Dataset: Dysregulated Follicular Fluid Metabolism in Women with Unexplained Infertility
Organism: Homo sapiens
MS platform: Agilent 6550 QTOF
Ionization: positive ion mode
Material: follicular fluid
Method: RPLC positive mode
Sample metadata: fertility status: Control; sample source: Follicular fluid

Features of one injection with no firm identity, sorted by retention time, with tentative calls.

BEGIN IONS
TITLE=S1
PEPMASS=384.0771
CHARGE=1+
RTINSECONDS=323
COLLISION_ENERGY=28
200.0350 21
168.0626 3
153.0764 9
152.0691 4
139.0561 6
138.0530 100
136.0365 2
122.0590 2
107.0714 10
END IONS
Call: [M+H]+ of C16H15F2N3O4S; best candidate, uncertain: Pantoprazole, COc1ccnc(CS(=O)c2nc3cc(OC(F)F)ccc3[nH]2)c1OC. Likely class: Benzimidazoles. Confidence 0.55.
Ranked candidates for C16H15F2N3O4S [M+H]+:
- Pantoprazole, COc1ccnc(CS(=O)c2nc3cc(OC(F)F)ccc3[nH]2)c1OC: 0.55
- something else: 0.45
Peak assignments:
- m/z 107.0714 C7H9N+•
- m/z 138.0530 C7H8NO2+

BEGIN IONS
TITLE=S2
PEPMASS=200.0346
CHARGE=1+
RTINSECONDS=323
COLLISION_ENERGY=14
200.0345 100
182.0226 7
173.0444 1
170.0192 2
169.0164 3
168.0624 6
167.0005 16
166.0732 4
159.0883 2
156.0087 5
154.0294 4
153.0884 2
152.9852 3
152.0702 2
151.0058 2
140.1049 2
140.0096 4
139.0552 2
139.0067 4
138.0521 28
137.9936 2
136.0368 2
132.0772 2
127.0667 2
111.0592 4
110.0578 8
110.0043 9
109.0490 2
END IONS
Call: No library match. No formula scored well. Mass differences fit CH2O2 to 154.0294.

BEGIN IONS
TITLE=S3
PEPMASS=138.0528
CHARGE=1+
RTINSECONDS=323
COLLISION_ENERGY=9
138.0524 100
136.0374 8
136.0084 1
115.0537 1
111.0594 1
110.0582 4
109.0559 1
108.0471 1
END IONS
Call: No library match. No formula scored well. Mass differences fit CO to 110.0582.

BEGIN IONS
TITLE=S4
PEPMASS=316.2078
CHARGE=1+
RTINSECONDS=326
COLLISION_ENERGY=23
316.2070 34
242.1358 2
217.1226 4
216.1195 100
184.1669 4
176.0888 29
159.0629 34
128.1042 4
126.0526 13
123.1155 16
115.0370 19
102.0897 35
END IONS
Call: Tentative composition C16H30NO5+. This scan alone may not settle the call.

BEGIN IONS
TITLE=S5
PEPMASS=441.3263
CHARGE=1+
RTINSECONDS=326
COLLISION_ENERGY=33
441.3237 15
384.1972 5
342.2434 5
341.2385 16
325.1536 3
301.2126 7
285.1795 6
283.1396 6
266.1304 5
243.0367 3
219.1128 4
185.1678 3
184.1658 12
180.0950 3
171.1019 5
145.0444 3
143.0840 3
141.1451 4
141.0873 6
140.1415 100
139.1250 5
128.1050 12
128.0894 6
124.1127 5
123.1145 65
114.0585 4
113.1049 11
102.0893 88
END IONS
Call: Tentative composition C24H45N2O5+. This scan alone may not settle the call.

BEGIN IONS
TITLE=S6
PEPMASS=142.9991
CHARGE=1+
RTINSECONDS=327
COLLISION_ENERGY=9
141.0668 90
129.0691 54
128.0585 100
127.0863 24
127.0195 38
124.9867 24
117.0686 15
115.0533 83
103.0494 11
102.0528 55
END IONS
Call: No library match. No formula scored well.

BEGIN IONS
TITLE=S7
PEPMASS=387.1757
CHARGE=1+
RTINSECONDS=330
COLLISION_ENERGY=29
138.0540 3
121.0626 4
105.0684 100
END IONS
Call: [M+H]+ of C22H26O6; best candidate, uncertain: Cc1ccc(C2OC3COC(c4ccc(C)cc4)OC3C(C(O)CO)O2)cc1. Confidence 0.51.
Ranked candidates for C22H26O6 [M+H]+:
- Cc1ccc(C2OC3COC(c4ccc(C)cc4)OC3C(C(O)CO)O2)cc1: 0.51
- Cc1ccc(C2OCC(C3OC(c4ccc(C)cc4)OC3C(O)CO)O2)cc1: 0.05
- Cc1ccc(C2OCC(C(O)C(O)C3COC(c4ccc(C)cc4)O3)O2)cc1: 0.04
- something else: 0.40
Peak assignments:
- m/z 105.0684 C8H9+

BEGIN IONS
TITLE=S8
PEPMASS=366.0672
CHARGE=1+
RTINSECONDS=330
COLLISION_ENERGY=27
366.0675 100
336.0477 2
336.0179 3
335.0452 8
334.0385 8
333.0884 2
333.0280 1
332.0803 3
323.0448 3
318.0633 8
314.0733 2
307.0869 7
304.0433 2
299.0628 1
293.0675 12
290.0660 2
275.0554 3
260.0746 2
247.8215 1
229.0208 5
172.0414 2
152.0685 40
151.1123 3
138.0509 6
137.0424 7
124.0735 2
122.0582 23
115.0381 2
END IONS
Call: The ion is C16H14F2N3O3S+. Confidence 0.95.
Ranked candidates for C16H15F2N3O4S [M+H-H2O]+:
- Pantoprazole, COc1ccnc(CS(=O)c2nc3cc(OC(F)F)ccc3[nH]2)c1OC: 0.30
- something else: 0.70
Peak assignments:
- m/z 115.0381 C5H7O3+
- m/z 122.0582 C7H8NO+
- m/z 152.0685 C8H10NO2+
- m/z 229.0208 C12H6FN2S+ (loss of C4H8FNO3)
- m/z 307.0869 C15H13F2N2O3+ (loss of CHNS)
- m/z 332.0803 C16H12F2N3O3+ (loss of H2S)
- m/z 366.0675 C16H14F2N3O3S+ (precursor)

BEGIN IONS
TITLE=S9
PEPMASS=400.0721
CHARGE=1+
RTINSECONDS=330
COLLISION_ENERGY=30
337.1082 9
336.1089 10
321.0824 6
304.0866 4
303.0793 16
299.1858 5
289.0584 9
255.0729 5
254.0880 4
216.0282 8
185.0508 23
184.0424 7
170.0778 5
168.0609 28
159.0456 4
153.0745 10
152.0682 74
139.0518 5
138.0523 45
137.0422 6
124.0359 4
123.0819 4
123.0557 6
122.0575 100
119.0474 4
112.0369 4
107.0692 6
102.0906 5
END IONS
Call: The ion is C16H16F2N3O5S+.

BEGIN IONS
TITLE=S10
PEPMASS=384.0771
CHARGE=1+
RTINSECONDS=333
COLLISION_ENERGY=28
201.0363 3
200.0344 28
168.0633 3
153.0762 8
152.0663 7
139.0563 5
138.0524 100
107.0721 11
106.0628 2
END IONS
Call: [M+H]+ of C16H15F2N3O4S; best candidate, uncertain: Pantoprazole, COc1ccnc(CS(=O)c2nc3cc(OC(F)F)ccc3[nH]2)c1OC.

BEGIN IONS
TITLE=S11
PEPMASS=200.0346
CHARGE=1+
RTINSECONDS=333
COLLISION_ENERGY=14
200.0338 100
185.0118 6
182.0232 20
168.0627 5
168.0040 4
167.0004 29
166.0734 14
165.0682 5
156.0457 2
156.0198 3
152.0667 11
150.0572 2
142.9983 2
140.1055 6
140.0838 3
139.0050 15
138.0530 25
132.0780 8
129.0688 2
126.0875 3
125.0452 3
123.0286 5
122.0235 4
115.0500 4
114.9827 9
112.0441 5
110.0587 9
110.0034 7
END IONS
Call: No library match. No formula scored well. Mass differences fit H2O to 182.0232.

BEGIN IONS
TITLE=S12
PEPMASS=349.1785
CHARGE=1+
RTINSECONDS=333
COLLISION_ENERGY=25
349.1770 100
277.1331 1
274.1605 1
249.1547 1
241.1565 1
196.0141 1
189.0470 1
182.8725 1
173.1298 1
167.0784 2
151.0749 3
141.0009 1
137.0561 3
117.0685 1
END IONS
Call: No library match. No formula scored well. Fragments with one fitting formula: 151.0749 C9H11O2+, 117.0685 C9H9+.

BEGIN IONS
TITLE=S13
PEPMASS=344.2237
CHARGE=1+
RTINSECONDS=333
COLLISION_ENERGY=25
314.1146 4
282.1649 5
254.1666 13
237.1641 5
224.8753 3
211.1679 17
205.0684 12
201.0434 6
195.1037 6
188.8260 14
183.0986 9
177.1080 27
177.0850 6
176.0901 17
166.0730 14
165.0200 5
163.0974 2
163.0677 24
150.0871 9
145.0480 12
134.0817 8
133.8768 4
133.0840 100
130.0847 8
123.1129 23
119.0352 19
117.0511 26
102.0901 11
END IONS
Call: Tentative composition C14H34NO8+. This spectrum alone may not be enough to confirm it. Confidence 0.58.
Ranked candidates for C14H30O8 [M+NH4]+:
- heptaethylene glycol, OCCOCCOCCOCCOCCOCCOCCO: 0.48
- something else: 0.52
Peak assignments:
- m/z 133.0840 C6H13O3+
- m/z 145.0480 C6H9O4+ (loss of C8H25NO4)
- m/z 176.0901 C7H14NO4+ (loss of C7H20O4)
- m/z 211.1679 C13H23O2+ (loss of CH11NO6)

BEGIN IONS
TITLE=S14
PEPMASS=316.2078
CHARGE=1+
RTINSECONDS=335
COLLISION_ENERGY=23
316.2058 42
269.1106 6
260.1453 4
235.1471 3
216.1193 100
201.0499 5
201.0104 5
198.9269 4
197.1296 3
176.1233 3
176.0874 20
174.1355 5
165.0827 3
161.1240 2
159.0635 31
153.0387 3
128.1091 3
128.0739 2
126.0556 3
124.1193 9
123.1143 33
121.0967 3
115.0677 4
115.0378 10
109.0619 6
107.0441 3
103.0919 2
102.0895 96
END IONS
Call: Tentative composition C16H30NO5+. This scan alone may not settle the call.

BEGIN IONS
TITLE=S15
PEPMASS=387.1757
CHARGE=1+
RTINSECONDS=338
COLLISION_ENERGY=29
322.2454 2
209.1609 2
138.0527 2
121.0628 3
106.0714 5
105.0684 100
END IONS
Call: [M+H]+ of C22H26O6; best candidate, uncertain: Cc1ccc(C2OC3COC(c4ccc(C)cc4)OC3C(C(O)CO)O2)cc1. This scan alone may not settle the call. Confidence 0.51.
Ranked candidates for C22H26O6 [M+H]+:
- Cc1ccc(C2OC3COC(c4ccc(C)cc4)OC3C(C(O)CO)O2)cc1: 0.51
- Cc1ccc(C2OCC(C(O)C(O)C3COC(c4ccc(C)cc4)O3)O2)cc1: 0.03
- something else: 0.46
Peak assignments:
- m/z 105.0684 C8H9+

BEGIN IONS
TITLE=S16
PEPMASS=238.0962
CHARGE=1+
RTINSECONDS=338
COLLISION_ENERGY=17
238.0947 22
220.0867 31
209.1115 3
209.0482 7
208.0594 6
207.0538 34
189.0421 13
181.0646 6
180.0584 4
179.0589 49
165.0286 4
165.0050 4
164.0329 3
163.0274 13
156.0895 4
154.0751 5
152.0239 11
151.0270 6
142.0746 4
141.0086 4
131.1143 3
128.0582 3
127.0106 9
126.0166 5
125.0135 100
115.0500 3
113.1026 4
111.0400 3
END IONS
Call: [M+H]+ of C13H16ClNO, probably Ketamine, CNC1(c2ccccc2Cl)CCCCC1=O. Likely class: Benzene and substituted derivatives. This scan alone may not settle the call. Confidence 0.78.
Ranked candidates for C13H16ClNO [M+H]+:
- Ketamine, CNC1(c2ccccc2Cl)CCCCC1=O: 0.78
- 1-(2-chlorophenyl)-2-methyliminocyclohexan-1-ol, CN=C1CCCCC1(O)c1ccccc1Cl: 0.04
- something else: 0.18
Peak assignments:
- m/z 125.0135 C7H6Cl+ chlorobenzyl
- m/z 152.0239 C8H7ClN+ (loss of C5H10O)
- m/z 220.0867 C13H15ClN+ (loss of H2O)
- m/z 238.0947 C13H17ClNO+ (precursor)

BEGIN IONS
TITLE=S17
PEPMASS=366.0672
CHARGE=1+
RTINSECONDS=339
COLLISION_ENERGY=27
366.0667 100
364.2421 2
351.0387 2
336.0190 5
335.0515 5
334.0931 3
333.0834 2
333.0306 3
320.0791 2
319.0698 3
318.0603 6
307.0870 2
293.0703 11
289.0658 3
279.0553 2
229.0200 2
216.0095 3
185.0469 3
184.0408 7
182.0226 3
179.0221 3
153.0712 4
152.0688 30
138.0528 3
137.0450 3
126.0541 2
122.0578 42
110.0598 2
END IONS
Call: The ion is C16H14F2N3O3S+.

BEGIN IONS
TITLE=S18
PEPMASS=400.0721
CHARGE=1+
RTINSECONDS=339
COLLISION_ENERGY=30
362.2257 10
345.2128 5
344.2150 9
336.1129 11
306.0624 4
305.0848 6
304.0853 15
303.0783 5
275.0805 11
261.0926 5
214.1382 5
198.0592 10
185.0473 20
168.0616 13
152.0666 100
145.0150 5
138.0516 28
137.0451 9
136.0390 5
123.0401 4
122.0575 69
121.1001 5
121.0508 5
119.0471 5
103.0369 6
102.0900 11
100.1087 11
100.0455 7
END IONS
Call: [M+H]+ of C16H15F2N3O5S; best candidate, uncertain: COc1ccnc(CS(=O)(=O)c2nc3ccc(OC(F)F)cc3[nH]2)c1OC. Confidence 0.55.
Ranked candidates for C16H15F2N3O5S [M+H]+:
- COc1ccnc(CS(=O)(=O)c2nc3ccc(OC(F)F)cc3[nH]2)c1OC: 0.55
- something else: 0.45
Peak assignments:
- m/z 102.0900 C5H12NO+
- m/z 121.1001 C9H13+
- m/z 198.0592 C9H8F2N2O+•
- m/z 336.1129 C16H16F2N3O3+ (loss of O2S)

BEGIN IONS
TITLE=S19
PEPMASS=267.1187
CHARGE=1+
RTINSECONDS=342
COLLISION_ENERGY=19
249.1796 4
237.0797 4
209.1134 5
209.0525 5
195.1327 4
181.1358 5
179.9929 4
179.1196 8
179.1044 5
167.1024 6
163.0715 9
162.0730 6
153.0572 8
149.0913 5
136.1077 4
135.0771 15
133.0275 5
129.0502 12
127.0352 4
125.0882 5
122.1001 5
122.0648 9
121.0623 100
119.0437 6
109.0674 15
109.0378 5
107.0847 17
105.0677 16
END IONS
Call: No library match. Formula candidates: C10H15N6O3+ 0.14. Mass differences fit C5H8O4 to 135.0771, C6H10O4 to 121.0623, C6H10O5 to 105.0677. Fragments with one fitting formula: 109.0378 C5H5N2O+, 107.0847 C8H11+.
